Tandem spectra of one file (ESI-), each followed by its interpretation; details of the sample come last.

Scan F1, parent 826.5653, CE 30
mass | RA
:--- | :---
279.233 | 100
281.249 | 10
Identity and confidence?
A weak lead: PC 36:4, C44H80NO8P, [M+HCOO]-. It comes off at 12.3 min.
Fragment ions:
- 281.249: C18H33O2-
- 279.233: C18H31O2-

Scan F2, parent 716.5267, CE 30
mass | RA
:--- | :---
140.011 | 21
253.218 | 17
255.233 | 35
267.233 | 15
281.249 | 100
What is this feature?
A weak lead: PE 34:1, C39H76NO8P, [M-H]-. The spectrum may be mixed. It comes off at 12.3 min.
Fragment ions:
- 281.249: C18H33O2-
- 267.233: C17H31O2-
- 255.233: C16H31O2-
- 253.218: C16H29O2-
- 140.011: C2H7NO4P-

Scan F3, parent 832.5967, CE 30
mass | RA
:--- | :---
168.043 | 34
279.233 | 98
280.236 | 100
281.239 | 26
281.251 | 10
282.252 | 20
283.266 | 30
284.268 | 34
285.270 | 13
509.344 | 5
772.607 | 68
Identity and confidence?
Best ion formula, uncertain: C45H85NO10P-. The selected precursor is its M+2 isotope peak. It comes off at 12.3 min.

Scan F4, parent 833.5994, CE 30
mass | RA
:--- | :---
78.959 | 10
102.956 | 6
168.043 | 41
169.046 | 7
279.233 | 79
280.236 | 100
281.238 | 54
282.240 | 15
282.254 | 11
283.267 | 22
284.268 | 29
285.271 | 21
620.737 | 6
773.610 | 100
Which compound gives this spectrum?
Best ion formula, uncertain: C44H86N2O10P-. Another ion of the same compound would help confirm this. It comes off at 12.3 min.

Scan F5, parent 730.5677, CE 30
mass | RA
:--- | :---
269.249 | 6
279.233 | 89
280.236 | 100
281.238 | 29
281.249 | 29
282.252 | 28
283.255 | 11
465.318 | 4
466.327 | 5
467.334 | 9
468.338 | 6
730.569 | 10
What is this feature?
Best ion formula, uncertain: C41H79NO7P-. The selected precursor is its M+2 isotope peak. It comes off at 12.3 min.

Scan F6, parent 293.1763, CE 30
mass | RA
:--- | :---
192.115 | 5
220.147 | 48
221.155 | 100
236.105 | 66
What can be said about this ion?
Formula candidates: C17H25O4- (97% of fragment height). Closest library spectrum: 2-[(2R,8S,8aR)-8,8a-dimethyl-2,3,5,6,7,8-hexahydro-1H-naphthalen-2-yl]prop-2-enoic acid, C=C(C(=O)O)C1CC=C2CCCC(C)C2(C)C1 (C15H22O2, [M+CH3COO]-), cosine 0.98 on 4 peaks; too weak to name it. It comes off at 12.3 min.

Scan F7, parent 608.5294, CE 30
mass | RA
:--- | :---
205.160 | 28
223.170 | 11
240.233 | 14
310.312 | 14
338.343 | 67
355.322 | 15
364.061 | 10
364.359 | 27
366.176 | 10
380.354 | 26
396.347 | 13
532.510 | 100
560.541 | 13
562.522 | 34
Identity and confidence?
Best ion formula, uncertain: C37H70NO5-. It comes off at 12.3 min.
Fragment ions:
- 562.522: C36H68NO3- (CH2O2 lost)
- 532.510: C35H66NO2- (C2H4O3 lost)
- 396.347: C24H46NO3-
- 380.354: C24H46NO2-
- 364.359: C24H46NO-
- 355.322: C22H43O3-
- 338.343: C22H44NO-
- 310.312: C20H40NO-
- 240.233: C15H30NO-
- 223.170: C14H23O2-
- 205.160: C14H21O-

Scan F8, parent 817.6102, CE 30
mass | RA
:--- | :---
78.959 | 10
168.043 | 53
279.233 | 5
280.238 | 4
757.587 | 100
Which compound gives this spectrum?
Probably SM 38:2;O3, C43H85N2O7P, as [M+HCOO]-. It comes off at 12.3 min.
Fragment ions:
- 757.587: C42H82N2O7P- (C2H4O2 lost)
- 279.233: C18H31O2-
- 168.043: C4H11NO4P-
- 78.959: O3P-

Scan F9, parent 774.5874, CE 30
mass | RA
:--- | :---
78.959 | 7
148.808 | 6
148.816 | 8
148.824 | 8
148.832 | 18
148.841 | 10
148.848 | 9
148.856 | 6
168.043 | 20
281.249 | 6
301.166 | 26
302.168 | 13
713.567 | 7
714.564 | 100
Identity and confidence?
A weak lead: SM 36:2;O2, C41H81N2O6P, [M+HCOO]-. The selected precursor is its M+1 isotope peak. It comes off at 12.4 min.

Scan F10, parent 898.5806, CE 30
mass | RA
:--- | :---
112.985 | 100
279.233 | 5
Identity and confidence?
Best ion formula, uncertain: C46H86NNaO12P-. Another ion of the same compound would help confirm this. It comes off at 12.4 min.
Fragment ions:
- 279.233: C18H31O2-
- 112.985: C2H2NaO4-

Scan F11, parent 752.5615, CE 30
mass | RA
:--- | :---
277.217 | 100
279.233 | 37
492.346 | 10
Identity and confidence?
A weak lead: PE O-38:4, C43H80NO7P, [M-H]-. It comes off at 12.4 min.
Fragment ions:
- 492.346: C25H51NO6P-
- 279.233: C18H31O2-
- 277.217: C18H29O2-

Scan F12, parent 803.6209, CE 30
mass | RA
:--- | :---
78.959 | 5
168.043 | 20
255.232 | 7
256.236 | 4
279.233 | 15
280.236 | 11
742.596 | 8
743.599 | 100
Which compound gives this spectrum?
Probably SM 38:2;O2, C43H85N2O6P, as [M+HCOO]-. The selected precursor is its M+2 isotope peak. It comes off at 12.4 min.

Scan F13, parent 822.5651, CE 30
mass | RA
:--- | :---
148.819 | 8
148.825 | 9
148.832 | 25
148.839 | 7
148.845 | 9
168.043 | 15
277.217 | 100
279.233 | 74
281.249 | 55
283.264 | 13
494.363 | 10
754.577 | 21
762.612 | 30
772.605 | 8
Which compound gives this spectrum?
Probably PE O-38:3, C43H82NO7P, as [M-H+HCOONa]-. Another ion of the same compound would help confirm this. It comes off at 12.4 min.
Fragment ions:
- 283.264: C18H35O2-
- 281.249: C18H33O2-
- 279.233: C18H31O2-
- 277.217: C18H29O2-

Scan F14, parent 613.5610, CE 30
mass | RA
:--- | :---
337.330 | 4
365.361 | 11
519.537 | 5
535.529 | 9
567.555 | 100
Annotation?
Reads as inorganic or metal-containing ion. It comes off at 12.4 min.

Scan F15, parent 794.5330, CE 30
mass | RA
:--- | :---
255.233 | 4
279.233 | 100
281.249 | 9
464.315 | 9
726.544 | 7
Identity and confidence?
A weak lead: PE O-36:3, C41H78NO7P, [M-H+HCOONa]-. Another ion of the same compound would help confirm this. It comes off at 12.4 min.
Fragment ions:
- 281.249: C18H33O2-
- 279.233: C18H31O2-
- 255.233: C16H31O2-

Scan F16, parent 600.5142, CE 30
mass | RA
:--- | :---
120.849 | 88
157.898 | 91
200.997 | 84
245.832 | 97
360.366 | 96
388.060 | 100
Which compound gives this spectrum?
Reads as inorganic or metal-containing ion. This scan alone may not settle the call. It comes off at 12.4 min.

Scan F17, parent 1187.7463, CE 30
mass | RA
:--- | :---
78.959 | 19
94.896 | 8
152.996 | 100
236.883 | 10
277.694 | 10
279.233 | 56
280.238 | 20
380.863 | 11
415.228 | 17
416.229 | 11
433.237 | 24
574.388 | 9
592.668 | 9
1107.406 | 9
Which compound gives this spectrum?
Best ion formula, uncertain: C63H111O16P2-. The selected precursor is its M+2 isotope peak. It comes off at 12.4 min.

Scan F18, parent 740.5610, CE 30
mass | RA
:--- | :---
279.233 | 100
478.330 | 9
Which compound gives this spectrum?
Best ion formula, uncertain: C42H79NO7P-. It comes off at 12.5 min.
Fragment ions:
- 478.330: C24H49NO6P-
- 279.233: C18H31O2-

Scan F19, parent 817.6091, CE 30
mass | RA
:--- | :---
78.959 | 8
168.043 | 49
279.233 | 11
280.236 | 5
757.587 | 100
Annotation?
Probably SM 38:2;O3, C43H85N2O7P, as [M+HCOO]-. It comes off at 12.5 min.
Fragment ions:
- 757.587: C42H82N2O7P- (C2H4O2 lost)
- 279.233: C18H31O2-
- 168.043: C4H11NO4P-
- 78.959: O3P-

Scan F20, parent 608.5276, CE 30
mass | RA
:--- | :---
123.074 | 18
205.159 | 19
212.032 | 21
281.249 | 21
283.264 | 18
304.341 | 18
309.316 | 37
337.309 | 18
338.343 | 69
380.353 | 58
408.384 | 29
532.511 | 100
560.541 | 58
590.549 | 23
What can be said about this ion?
Best ion formula, uncertain: C37H70NO5-. It comes off at 12.5 min.
Fragment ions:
- 532.511: C35H66NO2- (C2H4O3 lost)
- 408.384: C26H50NO2-
- 380.353: C24H46NO2-
- 338.343: C22H44NO-
- 337.309: C22H41O2-
- 309.316: C21H41O-
- 283.264: C18H35O2-
- 281.249: C18H33O2-
- 205.159: C14H21O-

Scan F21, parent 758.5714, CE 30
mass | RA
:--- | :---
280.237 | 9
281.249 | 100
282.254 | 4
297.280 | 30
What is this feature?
Ion C42H81NO8P-, likely [M-H]- of C42H82NO8P; structure open. Likely class: Glycerophospholipids. It comes off at 12.5 min.
Fragment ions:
- 297.280: C19H37O2-
- 281.249: C18H33O2-

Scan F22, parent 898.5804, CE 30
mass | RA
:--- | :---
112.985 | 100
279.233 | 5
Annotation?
Best ion formula, uncertain: C46H86NNaO12P-. Another ion of the same compound would help confirm this. It comes off at 12.5 min.
Fragment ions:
- 279.233: C18H31O2-
- 112.985: C2H2NaO4-

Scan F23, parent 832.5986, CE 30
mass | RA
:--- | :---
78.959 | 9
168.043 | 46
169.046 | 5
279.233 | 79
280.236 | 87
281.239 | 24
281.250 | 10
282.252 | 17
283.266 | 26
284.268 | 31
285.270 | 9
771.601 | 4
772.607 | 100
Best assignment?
Ion formula C45H85NO10P-; adduct and structure open. The selected precursor is its M+2 isotope peak. It comes off at 12.5 min.

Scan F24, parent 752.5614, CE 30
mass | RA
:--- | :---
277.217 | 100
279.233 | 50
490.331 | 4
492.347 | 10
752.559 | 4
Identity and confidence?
A weak lead: PE O-38:4, C43H80NO7P, [M-H]-. It comes off at 12.5 min.
Fragment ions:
- 752.559: precursor
- 492.347: C25H51NO6P-
- 490.331: C25H49NO6P-
- 279.233: C18H31O2-
- 277.217: C18H29O2-

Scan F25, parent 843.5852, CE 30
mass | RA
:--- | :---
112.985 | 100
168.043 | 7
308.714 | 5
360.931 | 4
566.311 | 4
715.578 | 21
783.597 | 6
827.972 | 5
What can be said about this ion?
Best ion formula, uncertain: C43H85N2NaO10P-. Another ion of the same compound would help confirm this. It comes off at 12.5 min.
Fragment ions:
- 112.985: C2H2NaO4-

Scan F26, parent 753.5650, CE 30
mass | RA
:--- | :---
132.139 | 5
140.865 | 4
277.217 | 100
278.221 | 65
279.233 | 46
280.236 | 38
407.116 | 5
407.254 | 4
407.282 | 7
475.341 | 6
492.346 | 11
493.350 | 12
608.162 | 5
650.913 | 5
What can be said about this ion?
A weak lead: PE O-38:4, C43H80NO7P, [M-H]-. The selected precursor is its M+1 isotope peak. It comes off at 12.5 min.

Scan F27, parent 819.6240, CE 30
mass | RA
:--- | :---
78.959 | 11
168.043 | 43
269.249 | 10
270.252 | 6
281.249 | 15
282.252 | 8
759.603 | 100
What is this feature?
A weak lead: SM 38:1;O3, C43H87N2O7P, [M+HCOO]-. It comes off at 12.5 min.
Fragment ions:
- 759.603: C42H84N2O7P- (C2H4O2 lost)
- 281.249: C18H33O2-
- 269.249: C17H33O2-
- 168.043: C4H11NO4P-
- 78.959: O3P-

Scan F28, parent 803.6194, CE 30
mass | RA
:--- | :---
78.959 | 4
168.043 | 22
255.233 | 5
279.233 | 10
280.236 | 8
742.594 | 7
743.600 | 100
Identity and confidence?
Probably SM 38:2;O2, C43H85N2O6P, as [M+HCOO]-. The selected precursor is its M+2 isotope peak. It comes off at 12.5 min.

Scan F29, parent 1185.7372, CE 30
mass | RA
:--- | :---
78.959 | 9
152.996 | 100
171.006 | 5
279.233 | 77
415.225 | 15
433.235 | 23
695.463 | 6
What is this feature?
Ion C63H111O16P2-, likely [M-H]- of C63H112O16P2; structure open. Likely class: Glycerophospholipids. It comes off at 12.5 min.
Candidates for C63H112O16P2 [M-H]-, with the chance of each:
- 0.43 CCCCCC=CCC=CCCCCCCCC(=O)OCC(O)COP(=O)(O)OCC(O)COP(=O)(O)OCC(COC(=O)CCCCCCCC=CCC=CCCCCC)OC(=O)CCCCCCCC=CCC=CCCCCC
- 0.15 1,2,2'-trilinoleoyl-,1'-monolysocardiolipin, CCCCCC=CCC=CCCCCCCCC(=O)OCC(COP(=O)(O)OCC(O)COP(=O)(O)OCC(CO)OC(=O)CCCCCCCC=CCC=CCCCCC)OC(=O)CCCCCCCC=CCC=CCCCCC
- 0.42 none of these
Fragment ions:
- 433.235: C21H38O7P-
- 279.233: C18H31O2-
- 171.006: C3H8O6P-
- 152.996: C3H6O5P-
- 78.959: O3P-

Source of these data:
Species: Helicoverpa armigera
Mass spectrometer: Thermo Fusion Tribrid Orbitrap
Study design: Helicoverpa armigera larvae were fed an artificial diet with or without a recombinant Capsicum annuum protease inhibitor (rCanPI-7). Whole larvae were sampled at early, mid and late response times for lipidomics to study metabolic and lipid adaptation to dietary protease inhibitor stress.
Time: late response (48 h)
Treatment: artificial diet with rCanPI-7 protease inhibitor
Method: negative mode
Medium: artificial diet
Material: whole larvae
Title: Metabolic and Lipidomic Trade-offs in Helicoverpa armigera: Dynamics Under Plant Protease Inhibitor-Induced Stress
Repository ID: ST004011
